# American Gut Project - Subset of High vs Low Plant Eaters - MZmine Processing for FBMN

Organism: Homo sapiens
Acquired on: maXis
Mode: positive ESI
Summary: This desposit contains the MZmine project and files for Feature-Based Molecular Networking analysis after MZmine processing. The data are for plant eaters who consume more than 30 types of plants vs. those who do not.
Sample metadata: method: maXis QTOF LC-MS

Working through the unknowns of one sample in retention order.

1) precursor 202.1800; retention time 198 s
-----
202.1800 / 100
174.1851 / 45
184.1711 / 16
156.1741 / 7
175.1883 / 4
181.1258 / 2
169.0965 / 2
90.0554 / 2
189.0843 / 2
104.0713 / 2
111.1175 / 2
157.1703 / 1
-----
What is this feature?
Ion C11H24NO2+, likely [M+H]+ of C11H23NO2; structure open. A better scan would help confirm this.
Fragment ions: 202.1800 precursor; 174.1851 C10H24NO+; 156.1741 C10H22N+; 90.0554 C3H8NO2+

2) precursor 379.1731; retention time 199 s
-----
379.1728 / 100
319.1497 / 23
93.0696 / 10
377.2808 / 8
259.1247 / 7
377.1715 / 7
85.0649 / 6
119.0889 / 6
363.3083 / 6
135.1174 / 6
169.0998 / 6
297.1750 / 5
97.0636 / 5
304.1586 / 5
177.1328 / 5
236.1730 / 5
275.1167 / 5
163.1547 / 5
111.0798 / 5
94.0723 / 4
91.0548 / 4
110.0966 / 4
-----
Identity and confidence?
Tentative composition C18H28NaO7+. A better scan would help confirm this.

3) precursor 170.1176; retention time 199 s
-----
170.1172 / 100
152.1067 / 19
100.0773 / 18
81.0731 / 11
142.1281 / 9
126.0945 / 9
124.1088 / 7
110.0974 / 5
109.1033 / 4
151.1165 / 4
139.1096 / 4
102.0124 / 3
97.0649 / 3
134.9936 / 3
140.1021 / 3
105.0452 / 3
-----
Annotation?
Composition C9H16NO2+; not identified further.

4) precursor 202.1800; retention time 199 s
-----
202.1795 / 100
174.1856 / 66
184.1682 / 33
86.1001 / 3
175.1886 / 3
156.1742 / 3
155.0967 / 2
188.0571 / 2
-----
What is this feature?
Ion C11H24NO2+, likely [M+H]+ of C11H23NO2; structure open. A better scan would help confirm this.
Fragment ions: 202.1795 precursor; 174.1856 C10H24NO+

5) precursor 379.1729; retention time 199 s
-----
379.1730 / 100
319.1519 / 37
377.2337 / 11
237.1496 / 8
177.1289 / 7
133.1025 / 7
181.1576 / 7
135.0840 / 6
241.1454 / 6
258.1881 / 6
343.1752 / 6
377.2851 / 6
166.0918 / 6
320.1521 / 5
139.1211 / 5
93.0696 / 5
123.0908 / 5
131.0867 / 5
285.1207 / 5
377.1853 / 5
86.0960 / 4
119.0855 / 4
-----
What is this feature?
Mass differences fit C2H4O2 to 319.1519. Low-mass fragments fit 119.0855 C9H11+, 93.0696 C7H9+, 86.0960 C5H12N+.

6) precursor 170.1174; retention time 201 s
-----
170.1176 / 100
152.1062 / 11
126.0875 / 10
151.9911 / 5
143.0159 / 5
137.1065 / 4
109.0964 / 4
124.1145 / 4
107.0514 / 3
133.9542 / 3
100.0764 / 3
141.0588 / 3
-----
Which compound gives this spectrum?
Tentative composition C9H16NO2+.

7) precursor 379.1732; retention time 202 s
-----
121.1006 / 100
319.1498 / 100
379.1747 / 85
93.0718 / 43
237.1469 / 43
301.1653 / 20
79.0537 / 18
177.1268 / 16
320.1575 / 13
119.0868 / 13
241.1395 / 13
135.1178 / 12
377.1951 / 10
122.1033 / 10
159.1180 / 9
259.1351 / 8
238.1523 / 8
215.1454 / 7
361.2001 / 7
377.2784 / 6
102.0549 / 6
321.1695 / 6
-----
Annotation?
Composition C18H28NaO7+; not identified further. A better scan would help confirm this.
Fragment ions: 379.1747 precursor; 321.1695 C18H25O5+; 301.1653 C15H25O6+; 237.1469 C12H22NaO3+; 177.1268 C12H17O+; 135.1178 C10H15+; 121.1006 C9H13+; 79.0537 C6H7+

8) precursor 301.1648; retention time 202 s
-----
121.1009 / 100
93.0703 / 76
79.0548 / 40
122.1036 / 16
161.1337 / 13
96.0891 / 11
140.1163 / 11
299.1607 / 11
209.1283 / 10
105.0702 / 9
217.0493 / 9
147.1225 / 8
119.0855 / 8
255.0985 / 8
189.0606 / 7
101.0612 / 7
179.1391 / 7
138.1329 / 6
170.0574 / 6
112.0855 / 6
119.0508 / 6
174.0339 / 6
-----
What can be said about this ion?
Ion C15H25O6+, likely [M+H]+ of C15H24O6; structure open.
Fragment ions: 121.1009 C9H13+; 119.0855 C9H11+; 105.0702 C8H9+; 93.0703 C7H9+; 79.0548 C6H7+
